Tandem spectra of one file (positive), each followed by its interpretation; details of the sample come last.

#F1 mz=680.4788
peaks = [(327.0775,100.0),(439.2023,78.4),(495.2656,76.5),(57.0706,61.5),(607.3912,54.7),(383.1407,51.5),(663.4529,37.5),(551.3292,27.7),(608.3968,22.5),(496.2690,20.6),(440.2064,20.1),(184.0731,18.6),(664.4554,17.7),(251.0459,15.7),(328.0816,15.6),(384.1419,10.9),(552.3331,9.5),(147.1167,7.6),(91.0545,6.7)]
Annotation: [M+NH4]+ of C42H63O4P, probably Tris(2,4-di-tert-butylphenyl)phosphate, CC(C)(C)c1ccc(OP(=O)(Oc2ccc(C(C)(C)C)cc2C(C)(C)C)Oc2ccc(C(C)(C)C)cc2C(C)(C)C)c(C(C)(C)C)c1. Class: Organic phosphoric acids and derivatives. Confidence 0.72. Retention 294 s.
Structure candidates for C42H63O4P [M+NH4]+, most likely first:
  Tris(2,4-di-tert-butylphenyl)phosphate, CC(C)(C)c1ccc(OP(=O)(Oc2ccc(C(C)(C)C)cc2C(C)(C)C)Oc2ccc(C(C)(C)C)cc2C(C)(C)C)c(C(C)(C)C)c1: 72%
  other: 28%

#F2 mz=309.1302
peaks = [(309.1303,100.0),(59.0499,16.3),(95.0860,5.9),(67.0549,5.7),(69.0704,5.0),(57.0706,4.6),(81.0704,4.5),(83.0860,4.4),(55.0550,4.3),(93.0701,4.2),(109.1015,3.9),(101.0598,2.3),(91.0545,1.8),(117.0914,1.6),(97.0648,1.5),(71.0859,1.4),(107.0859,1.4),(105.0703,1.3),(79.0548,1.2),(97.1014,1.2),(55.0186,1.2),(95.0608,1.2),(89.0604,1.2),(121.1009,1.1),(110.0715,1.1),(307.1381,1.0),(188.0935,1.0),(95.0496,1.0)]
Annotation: Tentatively C=C(C)C(=O)OCCOCCOCCOC(=O)C(=C)C (C14H22O6, [M+Na]+). Another ion of the same compound would help confirm this. Confidence 0.56. Retention 297 s.

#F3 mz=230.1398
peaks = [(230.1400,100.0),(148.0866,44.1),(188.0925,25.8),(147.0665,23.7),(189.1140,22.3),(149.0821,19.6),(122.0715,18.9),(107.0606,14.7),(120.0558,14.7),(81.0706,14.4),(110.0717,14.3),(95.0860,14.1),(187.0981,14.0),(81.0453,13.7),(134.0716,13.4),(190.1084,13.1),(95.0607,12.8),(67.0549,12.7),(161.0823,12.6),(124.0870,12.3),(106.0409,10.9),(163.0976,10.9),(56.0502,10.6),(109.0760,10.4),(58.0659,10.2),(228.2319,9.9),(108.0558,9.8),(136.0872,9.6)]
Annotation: Tentative composition C12H16N5+. This scan alone may not settle the call. Confidence 0.74. Retention 289 s.

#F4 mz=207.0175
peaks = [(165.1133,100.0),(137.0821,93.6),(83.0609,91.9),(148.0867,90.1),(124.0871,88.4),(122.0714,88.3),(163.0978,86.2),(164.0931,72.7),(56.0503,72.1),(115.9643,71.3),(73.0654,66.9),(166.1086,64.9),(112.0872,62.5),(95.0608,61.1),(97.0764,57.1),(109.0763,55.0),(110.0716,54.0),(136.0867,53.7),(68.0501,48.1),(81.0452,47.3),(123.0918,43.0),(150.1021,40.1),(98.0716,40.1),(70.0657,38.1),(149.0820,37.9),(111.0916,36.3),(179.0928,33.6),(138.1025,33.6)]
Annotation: Fragments with one fitting formula: 95.0608 C5H7N2+, 83.0609 C4H7N2+, 81.0452 C4H5N2+, 70.0657 C4H8N+, 68.0501 C4H6N+, 56.0503 C3H6N+. Commonly read as 70.0657 (proline immonium), though other structures fit. Retention 293 s.

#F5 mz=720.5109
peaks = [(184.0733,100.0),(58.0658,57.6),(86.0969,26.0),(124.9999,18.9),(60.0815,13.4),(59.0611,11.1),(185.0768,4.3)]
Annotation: Fragments with one fitting formula: 86.0969 C5H12N+, 60.0815 C3H10N+, 59.0611 C2H7N2+, 58.0658 C3H8N+. Retention 297 s.

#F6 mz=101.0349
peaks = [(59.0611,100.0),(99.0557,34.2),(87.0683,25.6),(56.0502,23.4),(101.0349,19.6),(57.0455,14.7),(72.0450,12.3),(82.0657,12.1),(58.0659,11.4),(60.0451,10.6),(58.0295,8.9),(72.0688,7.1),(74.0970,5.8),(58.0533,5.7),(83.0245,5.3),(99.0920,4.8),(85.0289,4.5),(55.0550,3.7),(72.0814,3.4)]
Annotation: Likely formula C3H4N2O2 ([M+H]+, ion C3H5N2O2+). Some main peaks are unassigned, so the spectrum may be mixed. Retention 290 s.

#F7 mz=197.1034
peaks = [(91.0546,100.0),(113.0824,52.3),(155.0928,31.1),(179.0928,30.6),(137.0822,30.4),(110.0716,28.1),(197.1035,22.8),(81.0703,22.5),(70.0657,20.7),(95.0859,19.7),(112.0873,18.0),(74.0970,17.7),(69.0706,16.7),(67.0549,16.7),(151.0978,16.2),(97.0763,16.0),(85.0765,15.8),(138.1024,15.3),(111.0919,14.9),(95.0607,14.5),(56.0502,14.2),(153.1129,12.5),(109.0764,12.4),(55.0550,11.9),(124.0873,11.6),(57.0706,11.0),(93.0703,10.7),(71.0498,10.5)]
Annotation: Likely formula C8H12N4O2 ([M+H]+, ion C8H13N4O2+). This scan alone may not settle the call. Confidence 0.82. Retention 300 s.

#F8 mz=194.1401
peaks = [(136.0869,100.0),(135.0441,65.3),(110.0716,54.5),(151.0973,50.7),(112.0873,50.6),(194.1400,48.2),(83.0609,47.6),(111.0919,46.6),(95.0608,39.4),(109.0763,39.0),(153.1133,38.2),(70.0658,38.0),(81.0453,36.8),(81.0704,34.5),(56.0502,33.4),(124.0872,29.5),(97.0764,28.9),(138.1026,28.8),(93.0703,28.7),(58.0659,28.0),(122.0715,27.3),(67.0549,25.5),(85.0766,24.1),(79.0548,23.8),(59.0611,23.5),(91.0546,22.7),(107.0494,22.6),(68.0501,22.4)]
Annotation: Tentative composition C9H16N5+. Confidence 0.57. Retention 292 s.

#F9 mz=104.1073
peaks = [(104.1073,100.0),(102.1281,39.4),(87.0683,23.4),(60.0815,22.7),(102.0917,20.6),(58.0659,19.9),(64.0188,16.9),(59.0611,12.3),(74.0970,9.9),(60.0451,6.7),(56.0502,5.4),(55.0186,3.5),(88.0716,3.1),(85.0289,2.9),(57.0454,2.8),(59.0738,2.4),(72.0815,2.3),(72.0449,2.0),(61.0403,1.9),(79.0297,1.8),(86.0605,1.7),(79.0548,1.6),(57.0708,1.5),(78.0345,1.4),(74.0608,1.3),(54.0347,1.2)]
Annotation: Assigned ions: 74.0970 C4H12N+, 60.0815 C3H10N+, 60.0451 C2H6NO+, 58.0659 C3H8N+. Tentative composition C5H14NO+. May be an in-source fragment. Retention 293 s.

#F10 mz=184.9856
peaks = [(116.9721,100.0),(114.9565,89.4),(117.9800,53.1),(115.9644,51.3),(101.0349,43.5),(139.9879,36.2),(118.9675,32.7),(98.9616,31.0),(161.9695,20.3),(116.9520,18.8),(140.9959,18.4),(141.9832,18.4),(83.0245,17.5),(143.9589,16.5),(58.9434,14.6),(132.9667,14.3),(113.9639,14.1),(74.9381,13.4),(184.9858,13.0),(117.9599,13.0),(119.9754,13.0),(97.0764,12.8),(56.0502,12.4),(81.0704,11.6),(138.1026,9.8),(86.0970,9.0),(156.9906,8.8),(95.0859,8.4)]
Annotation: Likely inorganic or metal-containing ion. Confidence 0.80. Retention 292 s.

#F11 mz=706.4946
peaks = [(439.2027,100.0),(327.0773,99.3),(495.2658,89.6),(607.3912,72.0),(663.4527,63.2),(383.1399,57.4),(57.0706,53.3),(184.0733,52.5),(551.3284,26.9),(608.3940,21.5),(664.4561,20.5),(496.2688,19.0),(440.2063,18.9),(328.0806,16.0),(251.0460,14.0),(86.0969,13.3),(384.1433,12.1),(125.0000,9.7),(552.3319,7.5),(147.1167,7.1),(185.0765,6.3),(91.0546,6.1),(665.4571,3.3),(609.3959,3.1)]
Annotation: Fragments with one fitting formula: 147.1167 C11H15+, 91.0546 C7H7+, 86.0969 C5H12N+, 57.0706 C4H9+. Retention 293 s.

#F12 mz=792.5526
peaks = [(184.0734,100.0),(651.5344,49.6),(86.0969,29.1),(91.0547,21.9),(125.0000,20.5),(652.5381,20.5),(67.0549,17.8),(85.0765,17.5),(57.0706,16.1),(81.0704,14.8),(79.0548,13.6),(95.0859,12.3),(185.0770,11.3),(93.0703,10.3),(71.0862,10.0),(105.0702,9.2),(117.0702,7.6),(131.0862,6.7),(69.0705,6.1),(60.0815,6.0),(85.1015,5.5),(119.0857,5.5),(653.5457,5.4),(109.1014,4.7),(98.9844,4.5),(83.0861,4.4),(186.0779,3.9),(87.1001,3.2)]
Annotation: Tentative composition C45H79NO8P+. Class: Glycerophospholipids. Confidence 0.85. Retention 298 s.

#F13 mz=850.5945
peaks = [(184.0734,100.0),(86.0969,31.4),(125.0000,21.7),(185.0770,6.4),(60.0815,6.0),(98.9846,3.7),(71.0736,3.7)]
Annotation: Tentatively the lipid PC 40:6;O (C48H84NO9P, [M+H]+). Confidence 0.68. Retention 290 s.

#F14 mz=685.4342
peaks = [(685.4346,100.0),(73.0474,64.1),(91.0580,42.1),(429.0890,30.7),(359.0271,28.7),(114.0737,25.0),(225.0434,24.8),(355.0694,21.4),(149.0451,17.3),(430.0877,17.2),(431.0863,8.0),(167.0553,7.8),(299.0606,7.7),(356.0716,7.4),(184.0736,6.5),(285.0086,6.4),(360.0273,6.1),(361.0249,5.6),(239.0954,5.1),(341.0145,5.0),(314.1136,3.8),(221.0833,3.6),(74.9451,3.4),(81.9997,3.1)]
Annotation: Likely siloxane background ion. Confidence 0.95. Retention 297 s.

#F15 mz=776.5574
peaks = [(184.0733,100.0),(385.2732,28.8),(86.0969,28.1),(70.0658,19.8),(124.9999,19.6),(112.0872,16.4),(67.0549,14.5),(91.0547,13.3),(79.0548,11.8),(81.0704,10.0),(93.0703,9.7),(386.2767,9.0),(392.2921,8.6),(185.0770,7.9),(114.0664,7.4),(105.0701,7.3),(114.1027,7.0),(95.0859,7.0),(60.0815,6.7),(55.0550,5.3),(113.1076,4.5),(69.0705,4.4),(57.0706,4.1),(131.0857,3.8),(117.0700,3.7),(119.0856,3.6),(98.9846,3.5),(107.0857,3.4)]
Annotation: Tentative composition C45H79NO7P+. This scan alone may not settle the call. Confidence 0.83. Retention 292 s.

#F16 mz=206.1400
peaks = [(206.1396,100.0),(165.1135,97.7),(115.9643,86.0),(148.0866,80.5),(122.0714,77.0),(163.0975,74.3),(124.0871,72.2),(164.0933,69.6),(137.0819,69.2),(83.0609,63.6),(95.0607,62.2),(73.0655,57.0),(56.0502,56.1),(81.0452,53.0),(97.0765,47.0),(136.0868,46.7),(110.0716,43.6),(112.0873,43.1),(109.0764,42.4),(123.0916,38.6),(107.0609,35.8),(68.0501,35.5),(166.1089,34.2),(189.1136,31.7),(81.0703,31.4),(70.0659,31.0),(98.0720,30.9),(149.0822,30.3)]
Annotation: Composition C10H16N5+; not identified further. This scan alone may not settle the call. Confidence 0.91. Retention 290 s.

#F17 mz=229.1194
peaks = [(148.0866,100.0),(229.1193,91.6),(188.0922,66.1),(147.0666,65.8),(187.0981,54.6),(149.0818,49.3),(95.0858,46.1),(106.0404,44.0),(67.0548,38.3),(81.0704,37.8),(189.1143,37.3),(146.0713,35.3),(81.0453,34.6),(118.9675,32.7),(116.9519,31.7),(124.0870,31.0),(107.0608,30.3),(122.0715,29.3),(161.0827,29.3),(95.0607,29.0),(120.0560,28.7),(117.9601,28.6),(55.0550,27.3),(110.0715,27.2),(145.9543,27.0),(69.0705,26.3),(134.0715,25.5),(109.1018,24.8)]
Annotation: Tentative composition C11H13N6+. This spectrum alone may not be enough to confirm it. Confidence 0.68. Retention 299 s.

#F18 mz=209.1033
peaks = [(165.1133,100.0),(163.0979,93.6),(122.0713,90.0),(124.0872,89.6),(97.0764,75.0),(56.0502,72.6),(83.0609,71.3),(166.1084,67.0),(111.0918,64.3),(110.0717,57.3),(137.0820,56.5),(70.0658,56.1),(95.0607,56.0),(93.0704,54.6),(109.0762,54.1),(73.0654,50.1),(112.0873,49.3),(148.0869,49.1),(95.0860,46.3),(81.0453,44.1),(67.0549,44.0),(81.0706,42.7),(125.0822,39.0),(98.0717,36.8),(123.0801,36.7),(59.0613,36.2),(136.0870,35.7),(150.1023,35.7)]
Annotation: Tentative composition C9H13N4O2+. This scan alone may not settle the call. Confidence 0.85. Retention 290 s.

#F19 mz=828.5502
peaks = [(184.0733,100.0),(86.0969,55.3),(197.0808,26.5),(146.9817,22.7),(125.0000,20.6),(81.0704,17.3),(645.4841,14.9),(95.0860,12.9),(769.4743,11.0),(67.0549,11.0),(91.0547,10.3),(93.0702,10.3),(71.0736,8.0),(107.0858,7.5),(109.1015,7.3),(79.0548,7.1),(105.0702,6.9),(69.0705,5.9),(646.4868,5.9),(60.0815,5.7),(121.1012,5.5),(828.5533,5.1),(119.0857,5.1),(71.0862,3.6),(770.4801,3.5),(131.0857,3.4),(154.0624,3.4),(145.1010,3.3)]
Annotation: Fragment formulas: 197.0808 C10H13O4+, 146.9817 C2H5NaO4P+, 95.0860 C7H11+, 86.0969 C5H12N+, 81.0704 C6H9+, 67.0549 C5H7+. Tentative composition C46H80NNaO8P+. Class: Glycerophospholipids. Confidence 0.85. Retention 299 s.

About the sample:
Sample origin: Mus musculus
Instrument: Q Exactive
Preparation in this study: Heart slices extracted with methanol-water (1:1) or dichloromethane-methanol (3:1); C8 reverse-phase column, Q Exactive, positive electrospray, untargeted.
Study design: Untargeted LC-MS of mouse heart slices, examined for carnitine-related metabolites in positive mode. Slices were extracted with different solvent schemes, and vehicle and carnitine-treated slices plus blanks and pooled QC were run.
Extract: methanol-water (1:1)
Latitude and longitude as deposited: 35.19 N, 97.44 W
Material: heart slices
Method: C8 column, positive mode, Q Exactive
Study: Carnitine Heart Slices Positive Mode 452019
